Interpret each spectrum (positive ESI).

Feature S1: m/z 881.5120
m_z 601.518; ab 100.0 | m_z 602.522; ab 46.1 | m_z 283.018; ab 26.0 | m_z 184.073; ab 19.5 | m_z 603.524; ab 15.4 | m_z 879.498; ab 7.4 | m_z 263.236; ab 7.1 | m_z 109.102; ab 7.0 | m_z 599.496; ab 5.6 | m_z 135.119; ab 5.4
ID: Best ion formula, uncertain: C45H79NaO13P+. Retention time: 711 s.
Fragment ions: 283.018 C6H13NaO9P+; 263.236 C18H31O+; 109.102 C8H13+

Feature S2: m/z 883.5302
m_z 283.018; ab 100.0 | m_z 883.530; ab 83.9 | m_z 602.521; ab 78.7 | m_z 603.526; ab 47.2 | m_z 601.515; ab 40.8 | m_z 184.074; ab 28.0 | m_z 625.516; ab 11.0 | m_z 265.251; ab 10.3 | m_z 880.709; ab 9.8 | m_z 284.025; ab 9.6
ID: Ion C45H81NaO13P+, likely [M+Na]+ of C45H81O13P; structure open. Likely class: Glycerophospholipids. Retention time: 714 s.
Fragment ions: 883.530 precursor; 283.018 C6H13NaO9P+

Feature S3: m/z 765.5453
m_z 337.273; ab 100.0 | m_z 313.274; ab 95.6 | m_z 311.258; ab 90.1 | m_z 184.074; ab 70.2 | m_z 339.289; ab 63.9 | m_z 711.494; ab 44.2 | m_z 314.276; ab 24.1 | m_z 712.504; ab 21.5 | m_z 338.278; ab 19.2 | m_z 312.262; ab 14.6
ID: Unassigned. Retention time: 720 s.

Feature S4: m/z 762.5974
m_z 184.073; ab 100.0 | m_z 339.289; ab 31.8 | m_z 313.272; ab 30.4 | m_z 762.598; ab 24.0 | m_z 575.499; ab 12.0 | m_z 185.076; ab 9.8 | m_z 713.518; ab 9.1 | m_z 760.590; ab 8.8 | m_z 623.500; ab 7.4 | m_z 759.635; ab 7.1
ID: Ion C42H85NO8P+, likely [M+H]+ of C42H84NO8P; structure open. Likely class: Glycerophospholipids. Retention time: 750 s.
Fragment ions: 762.598 precursor; 623.500 C34H72O7P+; 339.289 C21H39O3+; 313.272 C19H37O3+

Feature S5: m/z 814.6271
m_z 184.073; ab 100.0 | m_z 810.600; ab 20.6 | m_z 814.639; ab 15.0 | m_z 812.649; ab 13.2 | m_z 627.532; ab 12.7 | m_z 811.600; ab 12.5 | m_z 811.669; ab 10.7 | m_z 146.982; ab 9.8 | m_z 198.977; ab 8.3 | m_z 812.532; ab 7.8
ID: Ion C46H89NO8P+, likely [M+H]+ of C46H88NO8P; structure open. Likely class: Glycerophospholipids. Retention time: 789 s.

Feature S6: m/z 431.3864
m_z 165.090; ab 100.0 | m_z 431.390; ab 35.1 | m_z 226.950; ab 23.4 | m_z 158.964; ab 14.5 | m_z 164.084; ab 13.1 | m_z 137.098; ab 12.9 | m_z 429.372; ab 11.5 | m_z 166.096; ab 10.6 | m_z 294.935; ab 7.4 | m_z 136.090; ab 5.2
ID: Candidate ion formulas, none certain: C29H51O2+ (score 0.46, explains 43%). Retention time: 814 s.

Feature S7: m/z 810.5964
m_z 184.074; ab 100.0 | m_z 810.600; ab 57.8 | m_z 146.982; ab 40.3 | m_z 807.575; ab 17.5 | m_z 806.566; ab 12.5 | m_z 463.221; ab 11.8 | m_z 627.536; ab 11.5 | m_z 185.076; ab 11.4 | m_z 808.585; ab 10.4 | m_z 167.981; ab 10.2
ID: Best ion formula, uncertain: C44H86NNaO8P+. Likely class: Glycerophospholipids. This ion alone may not settle the call. Retention time: 821 s.
Fragment ions: 810.600 precursor; 167.981 C4H4NNaO3P+

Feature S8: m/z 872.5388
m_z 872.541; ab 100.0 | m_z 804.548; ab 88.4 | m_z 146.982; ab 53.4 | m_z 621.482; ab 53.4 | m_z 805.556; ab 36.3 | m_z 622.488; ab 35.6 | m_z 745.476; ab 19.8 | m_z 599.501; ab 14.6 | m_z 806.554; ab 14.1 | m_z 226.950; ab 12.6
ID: Best ion formula, uncertain: C47H80NNaO10P+. This ion alone may not settle the call. Retention time: 852 s.
Fragment ions: 872.541 precursor; 805.556 C46H80NO8P+•

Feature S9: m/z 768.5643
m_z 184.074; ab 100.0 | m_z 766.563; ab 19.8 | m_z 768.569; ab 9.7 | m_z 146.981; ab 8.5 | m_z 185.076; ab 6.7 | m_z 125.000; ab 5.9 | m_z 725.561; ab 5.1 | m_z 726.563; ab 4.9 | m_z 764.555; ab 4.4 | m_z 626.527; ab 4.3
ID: Best ion formula, uncertain: C40H81NO10P+. The selected precursor is its M+2 isotope peak. Retention time: 932 s.

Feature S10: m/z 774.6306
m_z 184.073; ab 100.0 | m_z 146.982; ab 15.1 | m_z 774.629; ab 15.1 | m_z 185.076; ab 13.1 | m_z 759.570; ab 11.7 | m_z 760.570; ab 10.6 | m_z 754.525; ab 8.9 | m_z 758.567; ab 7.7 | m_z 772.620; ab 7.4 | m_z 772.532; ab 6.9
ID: Ion C44H89NO7P+, likely [M+H]+ of C44H88NO7P; structure open. Retention time: 980 s.

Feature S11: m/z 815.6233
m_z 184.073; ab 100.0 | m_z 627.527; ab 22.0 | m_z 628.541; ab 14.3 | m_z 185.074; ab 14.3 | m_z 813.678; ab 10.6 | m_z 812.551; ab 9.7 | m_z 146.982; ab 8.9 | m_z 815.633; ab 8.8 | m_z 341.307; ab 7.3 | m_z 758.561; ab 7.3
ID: Best ion formula, uncertain: C45H88N2O8P+. Likely class: Glycerophospholipids. Retention time: 1001 s.
Fragment ions: 815.633 precursor; 628.541 C37H75NO4P+

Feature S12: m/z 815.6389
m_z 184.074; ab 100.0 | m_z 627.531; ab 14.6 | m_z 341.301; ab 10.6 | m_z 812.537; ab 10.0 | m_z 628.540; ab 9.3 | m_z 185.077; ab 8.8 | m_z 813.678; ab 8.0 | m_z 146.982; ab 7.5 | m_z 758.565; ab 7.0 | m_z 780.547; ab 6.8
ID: A weak lead: PC 38:2, C46H88NO8P, [M+H]+. The selected precursor is its M+1 isotope peak. Retention time: 1004 s.

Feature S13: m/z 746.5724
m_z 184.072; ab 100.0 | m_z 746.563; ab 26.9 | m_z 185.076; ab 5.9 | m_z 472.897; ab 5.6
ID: Ion C41H81NO8P+, likely [M+H]+ of C41H80NO8P; structure open. Likely class: Glycerophospholipids. Retention time: 1026 s.

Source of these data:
Organism: Homo sapiens
MS platform: maXis
Clinical group: cystic fibrosis
Extract: ethyl acetate:methanol:water 2:2:1
Material: lung tissue
Study: Cystic Fibrosis Human lung tissue
Tags: cystic fibrosis, human tissue, lung
